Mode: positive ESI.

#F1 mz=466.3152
• 128.872 4
• 128.904 5
• 128.916 5
• 128.931 6
• 128.963 5
• 128.985 6
• 128.998 5
• 129.018 4 = C5H5O4+
• 143.042 7
• 191.780 9
• 192.784 8
• 262.826 5
• 307.700 5
• 337.248 4
• 341.267 4 = C20H37O4+
• 341.365 23
• 343.282 6 = C20H39O4+
• 355.262 13 = C24H35O2+
• 373.272 13 = C24H37O3+ (C2H7NO3 lost)
• 412.284 46 = C26H38NO3+ (3 H2O lost)
• 430.294 100 = C26H40NO4+ (2 H2O lost)
• 448.239 15
• 448.304 36 = C26H42NO5+ (H2O lost)
Best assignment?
C26H44NO6+; most likely C26H43NO6 as [M+H]+. No structure assigned. Class: Steroids and steroid derivatives. (p = 0.80). Elutes at 7.5 min.

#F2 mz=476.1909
• 209.095 12 = C15H13O+
• 255.101 100 = C16H15O3+
• 300.158 54 = C18H22NO3+
• 341.351 5
• 413.122 9 = C22H21O8+ (C2H9NO lost)
Annotation?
Best ion formula, uncertain: C24H30NO9+. (p = 0.77). Elutes at 7.8 min.

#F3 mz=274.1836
• 70.921 5
• 76.922 5
• 94.907 5
• 128.844 11
• 128.853 4
• 128.885 8
• 128.908 5
• 128.919 8
• 128.946 4
• 128.955 6
• 128.999 6
• 142.947 4
• 168.210 6
• 170.980 5
• 176.879 5
• 189.054 35
• 192.784 5
• 192.809 6
• 229.124 8 = C12H21O2S+ (C2H7N lost)
• 257.156 100 = C14H25O2S+ (NH3 lost)
• 262.826 7
Annotation?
Best ion formula, uncertain: C14H28NO2S+. (p = 0.59). Elutes at 8.3 min.

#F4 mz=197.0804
• 53.928 6
• 53.933 5
• 53.939 14
• 53.942 5
• 53.944 6
• 53.947 6
• 53.950 18
• 53.955 8
• 53.959 10
• 53.961 13
• 53.963 8
• 53.965 6
• 53.968 5
• 53.971 12
• 53.974 12
• 53.977 8
• 53.984 7
• 53.988 5
• 53.991 10
• 53.994 8
• 54.000 7
• 54.003 6
• 54.005 7
• 54.012 5
• 54.016 9
• 54.028 8
• 54.039 6
• 54.051 5
• 109.065 5 = C7H9O+ (C3H4O3 lost)
• 137.059 21 = C8H9O2+ (C2H4O2 lost)
• 151.075 100 = C9H11O2+ (CH2O2 lost)
• 154.062 28 = C8H10O3+•
• 169.085 81 = C9H13O3+ (CO lost)
• 179.070 16 = C10H11O3+ (H2O lost)
• 179.142 10
• 182.057 13 = C9H10O4+•
Which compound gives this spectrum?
[M+H]+ of C10H12O4; best candidate, uncertain: Cantharidin, CC12C(=O)OC(=O)C1(C)C1CCC2O1. (p = 0.56). Elutes at 8.4 min.
Structure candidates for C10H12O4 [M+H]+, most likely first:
- Cantharidin, CC12C(=O)OC(=O)C1(C)C1CCC2O1 (0.56)
- none of these (0.44)

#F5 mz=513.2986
• 143.030 14
• 168.207 7
• 170.972 8
• 189.163 75 = C14H21+
• 191.768 8
• 203.179 38 = C15H23+
• 216.070 5
• 231.174 26 = C16H23O+
• 243.965 6
• 249.184 10 = C16H25O2+
• 253.310 6
• 262.817 14
• 310.185 15
• 318.074 6
• 318.244 9 = C17H36NO2S+
• 318.360 7
• 319.934 6
• 333.206 84 = C20H29O4+
• 337.234 9
• 341.239 8
• 341.335 24
• 341.373 37
• 343.275 18
• 348.925 12
• 355.286 6
• 378.264 100 = C22H36NO4+
• 394.296 22
• 410.839 6
• 426.267 14 = C23H40NO4S+ (C3H5NO2 lost)
• 452.282 34 = C25H42NO4S+ (CH3NO2 lost)
• 454.225 58 = C23H36NO6S+ (C3H9N lost)
• 467.234 23 = C24H37NO6S+•
• 467.374 6
• 474.926 11
• 496.271 24 = C26H42NO6S+ (NH3 lost)
Annotation?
Best ion formula, uncertain: C26H45N2O6S+. (p = 0.63). Elutes at 8.0 min.

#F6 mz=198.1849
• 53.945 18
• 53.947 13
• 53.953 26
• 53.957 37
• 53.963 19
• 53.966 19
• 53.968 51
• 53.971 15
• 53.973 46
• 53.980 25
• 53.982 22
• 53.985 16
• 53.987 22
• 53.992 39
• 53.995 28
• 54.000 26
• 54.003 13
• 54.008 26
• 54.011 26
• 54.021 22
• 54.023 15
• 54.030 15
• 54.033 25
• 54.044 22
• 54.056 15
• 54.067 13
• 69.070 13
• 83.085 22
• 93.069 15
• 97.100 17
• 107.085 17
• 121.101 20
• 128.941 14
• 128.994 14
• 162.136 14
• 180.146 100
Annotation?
Best ion formula, uncertain: C12H24NO+. Much of the strong signal is not assigned to this ion. Elutes at 7.6 min.

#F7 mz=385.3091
• 128.833 10
• 128.842 17
• 128.865 13
• 128.882 9
• 128.888 11
• 128.896 11
• 128.909 10
• 128.950 8
• 128.983 9
• 143.016 14
• 145.101 12 = C11H13+
• 173.050 15
• 183.117 14 = C14H15+
• 201.163 9 = C15H21+
• 213.163 13 = C16H21+
• 215.178 14 = C16H23+
• 227.179 16 = C17H23+
• 239.177 21
• 241.194 12 = C18H25+
• 253.193 38
• 255.209 9 = C19H27+
• 262.821 13
• 267.211 11
• 293.225 8
• 297.256 9 = C22H33+ (C4H8O2 lost)
• 318.193 12
• 318.279 12
• 318.366 8
• 323.273 51 = C24H35+ (C2H6O2 lost)
• 341.368 52
• 341.421 9
• 343.272 16
• 348.936 11
• 349.288 100 = C26H37+ (2 H2O lost)
• 353.164 26
• 367.298 99 = C26H39O+ (H2O lost)
Best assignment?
Best ion formula, uncertain: C26H41O2+. (p = 0.80). Elutes at 8.4 min.

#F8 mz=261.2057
• 128.852 5
• 128.861 7
• 128.872 5
• 128.904 6
• 128.958 4
• 128.979 4
• 129.017 4
• 143.027 9
• 145.100 4 = C11H13+
• 179.179 6 = C13H23+ (CH6O4 lost)
• 189.163 7 = C14H21+ (H8O4 lost)
• 207.174 50 = C14H23O+ (3 H2O lost)
• 215.143 6
• 215.178 6
• 225.184 100 = C14H25O2+ (2 H2O lost)
• 233.151 6
• 243.136 20
• 243.172 12
• 243.198 38
Which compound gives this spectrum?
C14H29O4+; most likely C14H28O4 as [M+H]+. No structure assigned. (p = 0.76). Elutes at 8.1 min.

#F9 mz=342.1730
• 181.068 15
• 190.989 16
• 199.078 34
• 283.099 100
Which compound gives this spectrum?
Neutral losses: C3H9N to 283.099. Ranked ion formulas (unconfirmed): C17H28NO4S+ (score 0.49, explains 43%). Elutes at 8.1 min.

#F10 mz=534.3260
• 143.029 5
• 262.822 5
• 341.355 19
• 343.278 4
• 358.294 20 = C20H40NO4+
• 467.235 10
• 516.315 100 = C26H46NO9+ (H2O lost)
Identity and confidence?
Best ion formula, uncertain: C26H48NO10+. This scan alone may not settle the call. (p = 0.71). Elutes at 8.0 min.

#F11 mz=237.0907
• 95.085 4
• 105.033 100 = C7H5O+
• 159.044 12 = C10H7O2+ (C6H6 lost)
• 191.143 6
• 201.127 5
• 201.163 4
• 205.085 7
• 209.088 5
• 209.153 58
• 219.137 34
• 219.174 8
What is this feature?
Best ion formula, uncertain: C16H13O2+. (p = 0.85). Elutes at 7.9 min.

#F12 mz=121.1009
• 53.943 4
• 53.946 6
• 53.949 4
• 53.951 6
• 53.954 7
• 53.957 11
• 53.961 7
• 53.964 10
• 53.970 11
• 53.976 15
• 53.978 7
• 53.982 9
• 53.986 7
• 53.989 10
• 53.994 8
• 54.001 6
• 54.006 6
• 54.010 5
• 54.013 7
• 54.022 8
• 54.031 5
• 54.034 8
• 54.042 5
• 54.045 8
• 54.057 6
• 79.054 19 = C6H7+ (C3H6 lost)
• 93.069 100 = C7H9+ (C2H4 lost)
• 105.070 8 = C8H9+ (CH4 lost)
Identity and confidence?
Best ion formula, uncertain: C9H13+. (p = 0.83). Elutes at 7.3 min.

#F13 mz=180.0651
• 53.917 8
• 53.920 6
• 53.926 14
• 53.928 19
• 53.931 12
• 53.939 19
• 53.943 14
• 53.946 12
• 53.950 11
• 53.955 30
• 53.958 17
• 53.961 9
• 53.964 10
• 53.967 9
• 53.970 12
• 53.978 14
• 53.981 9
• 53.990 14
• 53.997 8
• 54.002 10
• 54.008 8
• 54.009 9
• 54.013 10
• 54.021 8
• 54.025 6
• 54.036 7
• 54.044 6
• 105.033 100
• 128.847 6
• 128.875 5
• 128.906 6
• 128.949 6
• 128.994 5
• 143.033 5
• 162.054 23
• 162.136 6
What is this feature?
Tentatively Hippuric acid, O=C(O)CNC(=O)c1ccccc1 or a related isomer (C9H9NO3, [M+H]+). Much of the strong signal is not assigned to this ion. Elutes at 8.0 min.

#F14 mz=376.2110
• 106.103 4
• 120.107 7
• 128.850 8
• 128.863 8
• 128.872 8
• 128.881 5
• 128.892 14
• 128.923 8
• 128.936 7
• 128.944 9
• 128.958 10
• 128.979 6
• 128.988 6
• 129.000 7
• 158.081 11 = C7H12NO3+
• 164.046 5
• 165.091 22 = C10H13O2+
• 168.201 6
• 170.119 8
• 177.090 10 = C11H13O2+
• 192.803 6
• 205.123 8 = C13H17O2+
• 262.813 10
• 270.205 5
• 273.148 6 = C17H21O3+
• 273.186 6
• 283.170 15
• 301.179 100 = C19H25O3+ (C2H5NO2 lost)
• 307.237 6
• 318.186 5
• 318.356 10
• 341.412 35
• 343.265 14
• 352.930 5
• 353.019 7
• 358.201 62 = C21H28NO4+ (H2O lost)
What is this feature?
C21H30NO5+; most likely C21H29NO5 as [M+H]+. No structure assigned. (p = 0.72). Elutes at 8.5 min.

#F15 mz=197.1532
• 53.963 4
• 53.975 4
• 53.983 6
• 53.995 5
• 54.018 5
• 137.132 6 = C10H17+ (C2H4O2 lost)
• 161.132 13 = C12H17+ (2 H2O lost)
• 179.105 11
• 179.142 100 = C12H19O+ (H2O lost)
Identity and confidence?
C12H21O2+; most likely C12H20O2 as [M+H]+. No structure assigned. (p = 0.82). Elutes at 7.6 min.

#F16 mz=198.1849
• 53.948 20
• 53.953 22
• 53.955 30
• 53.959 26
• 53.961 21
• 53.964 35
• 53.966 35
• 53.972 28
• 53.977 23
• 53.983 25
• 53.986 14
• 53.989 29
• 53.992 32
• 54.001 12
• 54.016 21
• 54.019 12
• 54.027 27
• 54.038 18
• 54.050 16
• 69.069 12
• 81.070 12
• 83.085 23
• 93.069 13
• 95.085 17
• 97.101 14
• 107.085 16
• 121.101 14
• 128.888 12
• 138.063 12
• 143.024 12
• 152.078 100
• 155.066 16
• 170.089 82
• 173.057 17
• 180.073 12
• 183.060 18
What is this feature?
Best ion formula, uncertain: C12H24NO+. Much of the strong signal is not assigned to this ion. Elutes at 8.4 min.

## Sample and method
Species: Homo sapiens
Instrument: LTQ Orbitrap
Material: urine
Treatment: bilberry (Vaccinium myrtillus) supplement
Method: positive ionization, DDA, LTQ Orbitrap
Time: 24 h
Study: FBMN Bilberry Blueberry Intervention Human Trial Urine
